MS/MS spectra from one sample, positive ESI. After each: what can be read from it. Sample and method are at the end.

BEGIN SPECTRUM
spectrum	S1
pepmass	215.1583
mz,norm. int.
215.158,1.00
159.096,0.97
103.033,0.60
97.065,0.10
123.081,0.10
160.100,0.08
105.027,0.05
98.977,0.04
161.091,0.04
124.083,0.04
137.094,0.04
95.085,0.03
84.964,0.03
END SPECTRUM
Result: Ion formula probably C11H23N2S+. This spectrum alone may not be enough to confirm it. Retention 266 s.
Assigned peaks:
103.033 C3H7N2S+
159.096 C7H15N2S+
215.158 precursor

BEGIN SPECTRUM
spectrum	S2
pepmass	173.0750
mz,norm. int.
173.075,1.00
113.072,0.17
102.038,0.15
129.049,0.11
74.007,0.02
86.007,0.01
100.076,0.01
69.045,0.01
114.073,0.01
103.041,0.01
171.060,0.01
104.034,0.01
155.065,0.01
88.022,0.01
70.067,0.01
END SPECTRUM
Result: Ion C7H13N2OS+, likely [M+H]+ of C7H12N2OS; structure open. Retention 14 s.
Assigned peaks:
69.045 C3H5N2+
74.007 C2H4NS+
86.007 C3H4NS+
100.076 C5H10NO+
102.038 C4H8NS+
113.072 C5H9N2O+
129.049 C5H9N2S+
173.075 precursor
Possible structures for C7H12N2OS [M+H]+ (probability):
4-(4,5-dihydro-1,3-thiazol-2-yl)morpholine, C1CSC(N2CCOCC2)=N1: 0.38
something else: 0.62

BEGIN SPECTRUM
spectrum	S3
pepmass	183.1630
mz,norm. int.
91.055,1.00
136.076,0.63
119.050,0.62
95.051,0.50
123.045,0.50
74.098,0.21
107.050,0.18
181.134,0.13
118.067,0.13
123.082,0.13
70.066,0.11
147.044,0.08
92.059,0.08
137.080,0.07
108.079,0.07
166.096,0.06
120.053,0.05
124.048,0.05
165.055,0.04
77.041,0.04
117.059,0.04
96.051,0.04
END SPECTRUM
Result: Fragments with one fitting formula: 74.098 C4H12N+, 70.066 C4H8N+. Retention 15 s.

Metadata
Source given for the study: food metagenome
Instrument: maXis
Preparation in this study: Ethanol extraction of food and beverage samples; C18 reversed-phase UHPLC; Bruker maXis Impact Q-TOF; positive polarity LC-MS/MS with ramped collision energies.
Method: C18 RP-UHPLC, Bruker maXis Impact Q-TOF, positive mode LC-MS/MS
Extract: ethanol
Material: food and beverage
Data set: Global Foodomics dataset 3500
Repository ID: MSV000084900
